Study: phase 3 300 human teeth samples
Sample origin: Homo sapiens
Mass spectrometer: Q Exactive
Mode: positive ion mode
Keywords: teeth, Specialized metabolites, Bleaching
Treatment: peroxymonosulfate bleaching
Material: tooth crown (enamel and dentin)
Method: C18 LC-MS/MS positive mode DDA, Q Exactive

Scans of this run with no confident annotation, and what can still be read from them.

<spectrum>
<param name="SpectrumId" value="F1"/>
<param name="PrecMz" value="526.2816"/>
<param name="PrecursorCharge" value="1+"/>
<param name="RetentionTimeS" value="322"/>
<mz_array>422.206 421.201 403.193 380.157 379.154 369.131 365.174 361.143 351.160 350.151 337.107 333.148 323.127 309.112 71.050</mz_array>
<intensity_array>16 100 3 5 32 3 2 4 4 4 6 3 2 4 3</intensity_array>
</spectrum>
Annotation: Tentative composition C30H40NO7+. This ion alone may not settle the call.
Peak formulas, by exact mass: 379.154: C23H23O5+; 421.201: C26H29O5+

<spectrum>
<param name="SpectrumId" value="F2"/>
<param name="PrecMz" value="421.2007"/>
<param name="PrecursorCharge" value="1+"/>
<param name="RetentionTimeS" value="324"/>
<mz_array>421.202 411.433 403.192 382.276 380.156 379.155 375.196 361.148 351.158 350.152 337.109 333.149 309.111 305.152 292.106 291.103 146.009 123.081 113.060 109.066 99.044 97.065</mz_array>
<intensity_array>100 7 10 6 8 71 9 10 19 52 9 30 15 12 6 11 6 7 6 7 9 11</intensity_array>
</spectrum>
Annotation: Mass differences fit C3H6 to 379.155, CH2O2 to 375.196. Low-mass fragments fit 113.060 C6H9O2+, 99.044 C5H7O2+, 97.065 C6H9O+. Formula: undetermined. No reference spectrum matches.

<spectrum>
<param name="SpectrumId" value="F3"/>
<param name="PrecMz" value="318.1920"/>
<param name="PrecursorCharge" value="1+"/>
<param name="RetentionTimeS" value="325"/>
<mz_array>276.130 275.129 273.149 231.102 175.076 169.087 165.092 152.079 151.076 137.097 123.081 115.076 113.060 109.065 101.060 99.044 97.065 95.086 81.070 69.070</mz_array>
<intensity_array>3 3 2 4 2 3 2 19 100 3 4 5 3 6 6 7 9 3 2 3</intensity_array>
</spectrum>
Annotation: Likely formula C15H24O6 ([M+NH4]+, ion C15H28NO6+). This scan alone may not settle the call.
Peak formulas, by exact mass: 97.065: C6H9O+; 99.044: C5H7O2+; 101.060: C5H9O2+; 109.065: C7H9O+; 115.076: C6H11O2+; 151.076: C9H11O2+
